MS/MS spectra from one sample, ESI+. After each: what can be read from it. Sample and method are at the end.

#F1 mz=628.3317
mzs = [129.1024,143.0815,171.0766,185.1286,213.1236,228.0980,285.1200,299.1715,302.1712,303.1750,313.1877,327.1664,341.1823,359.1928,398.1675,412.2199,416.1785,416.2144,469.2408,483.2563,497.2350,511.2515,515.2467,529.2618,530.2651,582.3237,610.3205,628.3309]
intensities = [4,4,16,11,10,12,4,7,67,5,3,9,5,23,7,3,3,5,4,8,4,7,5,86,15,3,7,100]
ion = ["C6H13N2O+","C6H11N2O2+","C7H11N2O3+","C9H17N2O2+","C10H17N2O3+","C9H14N3O4+","C11H17N4O5+","","C13H24N3O5+","","","","C15H25N4O5+","","C16H24N5O7+","","","C17H30N5O7+","C20H33N6O7+","C21H35N6O7+","C21H33N6O8+","C22H35N6O8+","C21H35N6O9+","C22H37N6O9+","","","C27H44N7O9+","C27H46N7O10+ (precursor)"]
What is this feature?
Best ion formula, uncertain: C27H46N7O10+. It comes off at 1.8 min.

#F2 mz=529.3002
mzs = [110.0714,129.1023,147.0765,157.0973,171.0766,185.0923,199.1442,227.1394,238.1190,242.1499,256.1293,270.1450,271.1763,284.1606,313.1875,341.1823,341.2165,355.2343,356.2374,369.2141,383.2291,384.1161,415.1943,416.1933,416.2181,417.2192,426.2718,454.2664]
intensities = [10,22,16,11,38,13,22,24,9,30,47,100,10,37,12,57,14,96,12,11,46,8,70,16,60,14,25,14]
ion = ["C5H8N3+","C6H13N2O+","C5H11N2O3+","C7H13N2O2+","C7H11N2O3+","C8H13N2O3+","C10H19N2O2+","C11H19N2O3+","C11H16N3O3+","C11H20N3O3+","C11H18N3O4+","C12H20N3O4+","C12H23N4O3+","C13H22N3O4+","C14H25N4O4+","C15H25N4O5+","C15H33O8+","","","C17H29N4O5+","C18H31N4O5+","","C16H27N6O7+","C20H26N5O5+","C22H30N3O5+","","C20H36N5O5+","C21H36N5O6+"]
What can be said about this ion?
Best ion formula, uncertain: C23H41N6O8+. Another ion of the same compound would help confirm this. It comes off at 1.8 min.

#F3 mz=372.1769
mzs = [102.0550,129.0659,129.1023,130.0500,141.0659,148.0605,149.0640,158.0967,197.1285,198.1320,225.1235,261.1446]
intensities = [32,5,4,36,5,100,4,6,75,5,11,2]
ion = ["C4H8NO2+","C5H9N2O2+","","C5H8NO3+","C6H9N2O2+","C5H10NO4+","","C11H12N+","C10H17N2O2+","","C11H17N2O3+",""]
What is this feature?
Ion C16H26N3O7+, likely [M+H]+ of C16H25N3O7; structure open. Likely class: Polypeptides. It comes off at 1.8 min.
Chance of each structure: 0.15 CC(C)CC(NC(=O)C1CCC(=O)N1)C(=O)NC(CCC(=O)O)C(=O)O as [M+H]+ (in silico); 0.10 Glu-Leu-Glu, CC(C)CC(NC(=O)C(N)CCC(=O)O)C(=O)NC(CCC(=O)O)C(=O)O as [M+H-H2O]+; 0.75 other

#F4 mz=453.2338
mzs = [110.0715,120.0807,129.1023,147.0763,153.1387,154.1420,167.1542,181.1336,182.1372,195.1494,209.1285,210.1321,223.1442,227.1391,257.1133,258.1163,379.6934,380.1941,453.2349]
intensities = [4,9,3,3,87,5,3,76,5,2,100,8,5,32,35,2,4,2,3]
ion = ["C5H8N3+","C8H10N+","","","C9H17N2+","","","C10H17N2O+","","","C11H17N2O2+","","C12H19N2O2+","C11H19N2O3+","C11H17N2O5+","","","","C21H33N4O7+ (precursor)"]
Best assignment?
Ion C21H33N4O7+, likely [M+H]+ of C21H32N4O7; structure open. It comes off at 1.8 min.

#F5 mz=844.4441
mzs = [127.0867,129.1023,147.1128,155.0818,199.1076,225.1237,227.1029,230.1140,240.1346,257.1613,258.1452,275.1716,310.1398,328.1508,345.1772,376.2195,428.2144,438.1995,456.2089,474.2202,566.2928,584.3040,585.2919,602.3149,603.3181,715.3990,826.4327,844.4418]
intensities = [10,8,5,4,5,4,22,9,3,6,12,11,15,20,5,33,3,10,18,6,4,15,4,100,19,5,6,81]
ion = ["C6H11N2O+","C6H13N2O+","C6H15N2O2+","C7H11N2O2+","C9H15N2O3+","","C10H15N2O4+","C9H16N3O4+","","C11H21N4O3+","C11H20N3O4+","C11H23N4O4+","C14H20N3O5+","","","","","","","","","","","","","C31H55N8O11+","C36H60N9O13+","C36H62N9O14+ (precursor)"]
Annotation?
Best ion formula, uncertain: C36H62N9O14+. It comes off at 1.9 min.

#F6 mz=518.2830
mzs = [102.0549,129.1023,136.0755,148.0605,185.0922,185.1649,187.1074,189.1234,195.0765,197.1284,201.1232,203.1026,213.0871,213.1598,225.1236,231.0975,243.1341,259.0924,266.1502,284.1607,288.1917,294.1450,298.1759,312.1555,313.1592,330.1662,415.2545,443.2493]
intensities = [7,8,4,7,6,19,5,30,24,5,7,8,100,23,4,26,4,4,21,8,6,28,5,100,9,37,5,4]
ion = ["C4H8NO2+","C6H13N2O+","C8H10NO+","C5H10NO4+","C8H13N2O3+","C10H21N2O+","C8H15N2O3+","C8H17N2O3+","C9H11N2O3+","C10H17N2O2+","C9H17N2O3+","C8H15N2O4+","C9H13N2O4+","C11H21N2O2+","C11H17N2O3+","C9H15N2O5+","C11H19N2O4+","C10H15N2O6+","C13H20N3O3+","C13H22N3O4+","C13H26N3O4+","C14H20N3O4+","C14H24N3O4+","C14H22N3O5+","","C14H24N3O6+","C19H35N4O6+","C20H35N4O7+"]
Identity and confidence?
Ion C22H40N5O9+, likely [M+H]+ of C22H39N5O9; structure open. A better scan would help confirm this. It comes off at 1.9 min.

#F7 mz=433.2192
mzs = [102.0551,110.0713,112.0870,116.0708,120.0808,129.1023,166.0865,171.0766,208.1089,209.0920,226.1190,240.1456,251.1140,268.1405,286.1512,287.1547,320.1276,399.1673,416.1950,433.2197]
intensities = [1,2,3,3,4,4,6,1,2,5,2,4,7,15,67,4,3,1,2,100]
ion = ["","","C5H10N3+","C5H10NO2+","C8H10N+","C6H13N2O+","C9H12NO2+","","","C10H13N2O3+","","C10H18N5O2+","C11H15N4O3+","C11H18N5O3+","C11H20N5O4+","","","","","C20H29N6O5+ (precursor)"]
What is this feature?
Ion C20H29N6O5+, likely [M+H]+ of C20H28N6O5; structure open. Likely class: Polypeptides. It comes off at 2.0 min.

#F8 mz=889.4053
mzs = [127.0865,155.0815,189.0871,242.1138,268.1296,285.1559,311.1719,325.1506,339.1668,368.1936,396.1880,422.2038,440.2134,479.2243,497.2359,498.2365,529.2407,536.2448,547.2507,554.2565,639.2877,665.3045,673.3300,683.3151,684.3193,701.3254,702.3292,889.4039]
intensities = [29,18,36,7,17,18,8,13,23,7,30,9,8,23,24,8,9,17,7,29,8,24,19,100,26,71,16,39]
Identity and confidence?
Low-mass fragments fit 155.0815 C7H11N2O2+, 127.0865 C6H11N2O+. No confident formula. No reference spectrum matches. It comes off at 2.1 min.

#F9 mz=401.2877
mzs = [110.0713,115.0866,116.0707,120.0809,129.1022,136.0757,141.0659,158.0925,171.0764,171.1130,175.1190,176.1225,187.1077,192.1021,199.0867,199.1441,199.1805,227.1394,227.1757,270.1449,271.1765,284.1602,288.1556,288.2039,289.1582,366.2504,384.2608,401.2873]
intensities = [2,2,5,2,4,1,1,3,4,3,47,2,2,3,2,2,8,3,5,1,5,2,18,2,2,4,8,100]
ion = ["","","C5H10NO2+","","C6H13N2O+","","","C6H12N3O2+","C7H11N2O3+","C8H15N2O2+","C6H15N4O2+","","C8H15N2O3+","C11H14NO2+","C12H11N2O+","C10H19N2O2+","C11H23N2O+","C11H19N2O3+","C12H23N2O2+","","C12H23N4O3+","","","","","C18H32N5O3+","C18H34N5O4+","C18H37N6O4+ (precursor)"]
Best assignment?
Likely IIR, CCC(C)C(N)C(=O)NC(C(=O)NC(CCCN=C(N)N)C(=O)O)C(C)CC or a close isomer (C18H36N6O4, [M+H]+). Likely class: Polypeptides. It comes off at 2.1 min.

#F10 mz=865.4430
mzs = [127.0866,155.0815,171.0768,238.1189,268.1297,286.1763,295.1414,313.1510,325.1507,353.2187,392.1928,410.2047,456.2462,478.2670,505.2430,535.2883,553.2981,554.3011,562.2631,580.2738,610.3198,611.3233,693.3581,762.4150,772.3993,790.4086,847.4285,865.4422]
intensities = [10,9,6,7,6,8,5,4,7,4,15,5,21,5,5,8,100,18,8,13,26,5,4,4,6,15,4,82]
ion = ["C6H11N2O+","C7H11N2O2+","C7H11N2O3+","C11H16N3O3+","C12H18N3O4+","C13H24N3O4+","","","","","","","","","","","","","","","","","","C35H56N9O10+","C36H54N9O10+","C36H56N9O11+","","C38H61N10O13+ (precursor)"]
Identity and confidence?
Best ion formula, uncertain: C38H61N10O13+. It comes off at 2.1 min.

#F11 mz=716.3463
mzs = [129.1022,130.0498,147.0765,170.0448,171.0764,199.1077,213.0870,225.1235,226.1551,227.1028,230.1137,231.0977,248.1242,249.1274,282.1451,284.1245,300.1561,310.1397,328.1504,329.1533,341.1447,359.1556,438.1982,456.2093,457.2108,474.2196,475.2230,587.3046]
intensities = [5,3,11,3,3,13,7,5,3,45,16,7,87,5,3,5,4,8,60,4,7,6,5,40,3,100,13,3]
ion = ["C6H13N2O+","","C5H11N2O3+","","","C9H15N2O3+","C9H13N2O4+","C11H17N2O3+","","C10H15N2O4+","C9H16N3O4+","C9H15N2O5+","C9H18N3O5+","","","C12H18N3O5+","","C14H20N3O5+","C14H22N3O6+","","","","","","","","",""]
What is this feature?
Best ion formula, uncertain: C30H50N7O13+. It comes off at 2.2 min.

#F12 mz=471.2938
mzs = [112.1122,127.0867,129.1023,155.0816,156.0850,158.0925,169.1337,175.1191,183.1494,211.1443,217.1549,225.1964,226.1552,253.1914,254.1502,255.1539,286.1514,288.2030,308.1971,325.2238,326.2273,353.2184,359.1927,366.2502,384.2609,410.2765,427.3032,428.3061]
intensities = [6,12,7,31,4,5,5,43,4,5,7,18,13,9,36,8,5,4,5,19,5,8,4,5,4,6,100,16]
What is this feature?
Neutral losses: CO2 to 427.3032. Low-mass fragments fit 169.1337 C9H17N2O+, 155.0816 C7H11N2O2+, 129.1023 C6H13N2O+, 127.0867 C6H11N2O+, 112.1122 C7H14N+. No confident formula. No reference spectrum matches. It comes off at 2.3 min.

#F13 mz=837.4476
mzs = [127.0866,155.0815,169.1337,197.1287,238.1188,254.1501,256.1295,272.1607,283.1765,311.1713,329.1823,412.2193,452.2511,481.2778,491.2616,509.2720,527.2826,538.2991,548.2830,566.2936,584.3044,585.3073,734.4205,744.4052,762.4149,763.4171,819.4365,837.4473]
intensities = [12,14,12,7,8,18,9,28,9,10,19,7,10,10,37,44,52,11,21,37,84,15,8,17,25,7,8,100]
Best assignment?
Neutral losses: C2H5NO2 to 762.4149. Low-mass fragments fit 169.1337 C9H17N2O+, 155.0815 C7H11N2O2+, 127.0866 C6H11N2O+. No confident formula. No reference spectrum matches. It comes off at 2.3 min.

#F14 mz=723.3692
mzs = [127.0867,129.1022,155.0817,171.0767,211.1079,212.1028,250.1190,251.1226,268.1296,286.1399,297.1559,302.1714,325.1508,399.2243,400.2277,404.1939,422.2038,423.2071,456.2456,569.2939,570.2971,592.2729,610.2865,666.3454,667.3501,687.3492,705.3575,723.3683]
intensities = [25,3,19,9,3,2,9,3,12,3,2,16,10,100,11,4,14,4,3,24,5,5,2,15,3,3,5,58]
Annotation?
Low-mass fragments fit 171.0767 C7H11N2O3+, 155.0817 C7H11N2O2+, 127.0867 C6H11N2O+. No confident formula. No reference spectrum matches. It comes off at 2.3 min.

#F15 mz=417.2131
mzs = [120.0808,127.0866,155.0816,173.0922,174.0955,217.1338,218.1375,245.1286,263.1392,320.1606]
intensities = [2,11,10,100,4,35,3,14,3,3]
ion = ["","C6H11N2O+","C7H11N2O2+","C7H13N2O3+","","C13H17N2O+","","C14H17N2O2+","",""]
What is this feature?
Tentatively O=C(O)CNC(=O)C1CCCN1C(=O)C(Cc1ccccc1)NC(=O)C1CCCN1 or a related isomer (C21H28N4O5, [M+H]+). It comes off at 2.4 min.
Chance of each structure for C21H28N4O5 [M+H]+: 0.53 O=C(O)CNC(=O)C1CCCN1C(=O)C(Cc1ccccc1)NC(=O)C1CCCN1; 0.47 other

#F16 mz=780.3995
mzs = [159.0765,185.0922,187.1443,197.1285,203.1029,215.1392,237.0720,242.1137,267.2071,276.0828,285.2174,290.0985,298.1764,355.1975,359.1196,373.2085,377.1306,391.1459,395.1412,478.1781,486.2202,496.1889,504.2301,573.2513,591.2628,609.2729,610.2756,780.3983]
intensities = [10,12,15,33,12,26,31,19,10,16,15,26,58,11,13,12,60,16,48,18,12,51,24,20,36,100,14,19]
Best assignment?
Low-mass fragments fit 159.0765 C6H11N2O3+. No confident formula. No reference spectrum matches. It comes off at 2.4 min.

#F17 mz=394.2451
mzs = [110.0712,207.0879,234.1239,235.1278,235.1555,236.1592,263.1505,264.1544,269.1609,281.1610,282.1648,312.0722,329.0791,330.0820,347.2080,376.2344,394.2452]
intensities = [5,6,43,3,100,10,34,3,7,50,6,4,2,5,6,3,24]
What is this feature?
Formula candidates: C19H32N5O4+, score 0.88. The first would be C19H31N5O4 as [M+H]+. Under C19H32N5O4+: assigned ions: 347.2080 C18H27N4O3+, 281.1610 C13H21N4O3+, 269.1609 C12H21N4O3+, 263.1505 C13H19N4O2+, 235.1555 C12H19N4O+, 234.1239 C12H16N3O2+, 207.0879 C9H11N4O2+, 110.0712 C5H8N3+. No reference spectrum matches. It comes off at 2.4 min.

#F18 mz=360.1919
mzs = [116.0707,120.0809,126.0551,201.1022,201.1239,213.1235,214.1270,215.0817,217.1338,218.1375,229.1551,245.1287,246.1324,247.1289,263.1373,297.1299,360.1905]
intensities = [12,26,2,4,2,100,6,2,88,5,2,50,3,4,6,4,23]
ion = ["C5H10NO2+","C8H10N+","","C12H13N2O+","","C10H17N2O3+","","","C13H17N2O+","","","C14H17N2O2+","","","","","C19H26N3O4+ (precursor)"]
Best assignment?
Likely Phe-Pro-Pro, NC(Cc1ccccc1)C(=O)N1CCCC1C(=O)N1CCCC1C(=O)O or a close isomer (C19H25N3O4, [M+H]+). Likely class: Polypeptides. It comes off at 2.5 min.
Chance of each structure for C19H25N3O4 [M+H]+: 0.74 Phe-Pro-Pro, NC(Cc1ccccc1)C(=O)N1CCCC1C(=O)N1CCCC1C(=O)O; 0.06 Pro-Phe-Pro, O=C(NC(Cc1ccccc1)C(=O)N1CCCC1C(=O)O)C1CCCN1; 0.20 other

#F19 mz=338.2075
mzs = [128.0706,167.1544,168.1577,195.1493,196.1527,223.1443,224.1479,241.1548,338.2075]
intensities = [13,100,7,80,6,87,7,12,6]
ion = ["C6H10NO2+","C10H19N2+","","C11H19N2O+","","C12H19N2O2+","","C12H21N2O3+","C17H28N3O4+ (precursor)"]
What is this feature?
Ion C17H28N3O4+, likely [M+H]+ of C17H27N3O4; structure open. It comes off at 2.5 min.

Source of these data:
Organism or sample type: Variovorax sp. YR752
Mass spectrometer: Q Exactive
Sample: extract: methanol-water (1:1); material: culture supernatant; method: C18 reverse phase, positive mode, Q Exactive; strain: Variovorax sp. YR752; medium: R2A
Dataset: Populus trees 153 microbial isolates
Repository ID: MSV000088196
